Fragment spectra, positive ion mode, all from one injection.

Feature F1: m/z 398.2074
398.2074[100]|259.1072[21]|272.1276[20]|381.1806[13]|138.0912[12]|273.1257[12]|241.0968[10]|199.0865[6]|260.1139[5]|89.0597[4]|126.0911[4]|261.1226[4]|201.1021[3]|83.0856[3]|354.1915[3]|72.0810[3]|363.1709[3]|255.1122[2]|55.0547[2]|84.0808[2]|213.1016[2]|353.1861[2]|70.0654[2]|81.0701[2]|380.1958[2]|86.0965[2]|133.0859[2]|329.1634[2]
Fragments: 381.1806 C22H25N2O4+, 272.1276 C16H18NO3+, 259.1072 C14H15N2O3+, 138.0912 C8H12NO+. C22H28N3O4+; most likely C22H27N3O4 as [M+H]+. No structure assigned. Estimated probability 0.75. Eluted at 204 s.

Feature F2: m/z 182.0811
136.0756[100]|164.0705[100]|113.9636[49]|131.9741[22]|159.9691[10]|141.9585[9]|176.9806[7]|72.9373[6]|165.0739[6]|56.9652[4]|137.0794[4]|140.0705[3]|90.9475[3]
Fragment formulas: 164.0705 C9H10NO2+, 136.0756 C8H10NO+. C9H12NO3+; most likely C9H11NO3 as [M+H]+. No structure assigned. Estimated probability 0.90. Eluted at 204 s.

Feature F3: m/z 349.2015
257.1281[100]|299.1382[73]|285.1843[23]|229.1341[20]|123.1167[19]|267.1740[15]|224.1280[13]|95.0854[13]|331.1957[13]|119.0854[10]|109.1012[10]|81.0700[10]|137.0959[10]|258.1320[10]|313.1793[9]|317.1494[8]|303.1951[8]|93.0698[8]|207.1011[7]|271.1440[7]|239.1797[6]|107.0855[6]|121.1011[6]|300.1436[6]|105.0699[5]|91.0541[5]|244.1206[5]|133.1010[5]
Ion formula probably C20H29O5+. This scan alone may not settle the call. Some main peaks are unassigned, so the spectrum may be mixed. Eluted at 205 s.

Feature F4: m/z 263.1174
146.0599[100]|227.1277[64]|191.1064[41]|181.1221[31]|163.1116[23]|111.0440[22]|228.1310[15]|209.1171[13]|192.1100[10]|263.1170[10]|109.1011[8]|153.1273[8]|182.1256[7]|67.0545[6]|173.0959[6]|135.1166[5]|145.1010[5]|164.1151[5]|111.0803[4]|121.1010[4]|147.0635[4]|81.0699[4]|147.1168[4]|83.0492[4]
Fragment formulas: 146.0599 C9H8NO+, 67.0545 C5H7+. Ion formula probably C17H15N2O+. Some main peaks are unassigned, so the spectrum may be mixed. Eluted at 207 s.

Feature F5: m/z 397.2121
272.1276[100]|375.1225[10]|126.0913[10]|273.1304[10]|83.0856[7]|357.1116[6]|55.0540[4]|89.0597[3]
Main product ions: 272.1276 C16H18NO3+, 126.0913 C7H12NO+, 83.0856 C6H11+, 55.0540 C4H7+. Ion formula probably C23H29N2O4+. Estimated probability 0.67. Eluted at 207 s.

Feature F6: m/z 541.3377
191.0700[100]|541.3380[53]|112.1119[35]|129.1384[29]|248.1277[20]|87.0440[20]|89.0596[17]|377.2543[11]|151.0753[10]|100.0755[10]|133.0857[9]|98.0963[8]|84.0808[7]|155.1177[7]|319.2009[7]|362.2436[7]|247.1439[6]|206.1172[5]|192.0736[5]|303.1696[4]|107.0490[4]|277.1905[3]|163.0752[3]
Fragment formulas: 377.2543 C20H33N4O3+, 248.1277 C14H18NO3+, 191.0700 C11H11O3+, 129.1384 C7H17N2+, 112.1119 C7H14N+, 87.0440 C4H7O2+. C30H45N4O5+; most likely C30H44N4O5 as [M+H]+. No structure assigned. Estimated probability 0.89. Eluted at 208 s.

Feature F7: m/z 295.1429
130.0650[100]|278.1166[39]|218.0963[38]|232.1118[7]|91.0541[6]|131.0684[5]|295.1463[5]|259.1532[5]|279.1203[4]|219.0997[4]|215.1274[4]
Peaks explained: 278.1166 C18H16NO2+, 130.0650 C9H8N+. Ion formula probably C18H19N2O2+. Estimated probability 0.73. Eluted at 209 s.

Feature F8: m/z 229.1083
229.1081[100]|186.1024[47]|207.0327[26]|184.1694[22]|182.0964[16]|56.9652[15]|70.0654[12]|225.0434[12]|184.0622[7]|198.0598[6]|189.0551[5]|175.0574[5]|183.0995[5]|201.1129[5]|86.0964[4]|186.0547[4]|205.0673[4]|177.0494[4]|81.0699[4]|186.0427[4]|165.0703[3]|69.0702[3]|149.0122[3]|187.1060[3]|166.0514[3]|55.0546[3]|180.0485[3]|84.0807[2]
Neutral losses: HNCO to 186.1024. Small ions: 86.0964 C5H12N+, 84.0807 C5H10N+, 81.0699 C6H9+, 69.0702 C5H9+, 55.0546 C4H7+. Eluted at 211 s.

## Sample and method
Species: Homo sapiens
Acquired on: Q Exactive
Study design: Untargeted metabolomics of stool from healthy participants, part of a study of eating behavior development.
Sample: method: C18 RP-UHPLC, Q Exactive, positive mode; extract: ethanol-water (9:1); clinical group: healthy; material: stool
Project: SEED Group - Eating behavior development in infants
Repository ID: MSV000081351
